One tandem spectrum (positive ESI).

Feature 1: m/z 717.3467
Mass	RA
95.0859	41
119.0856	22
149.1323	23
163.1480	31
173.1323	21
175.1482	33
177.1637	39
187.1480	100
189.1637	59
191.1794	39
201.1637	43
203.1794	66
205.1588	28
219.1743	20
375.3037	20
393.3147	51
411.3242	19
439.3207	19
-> Tentative composition C36H54NaO13+. This ion alone may not settle the call. Confidence 0.58. Eluted at 416 s.
Fragment ions: 95.0859 = C7H11+ | 119.0856 = C9H11+ | 149.1323 = C11H17+ | 163.1480 = C12H19+ | 173.1323 = C13H17+ | 175.1482 = C13H19+ | 177.1637 = C13H21+ | 187.1480 = C14H19+ | 189.1637 = C14H21+ | 191.1794 = C14H23+ | 201.1637 = C15H21+ | 203.1794 = C15H23+ | 205.1588 = C14H21O+ | 219.1743 = C15H23O+

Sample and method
Organism or sample type: Ctenodon viscidulus
Instrument: Orbitrap Fusion
Setting: botanical garden, adult live plants
Title: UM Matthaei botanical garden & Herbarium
Keywords: Plant peptides
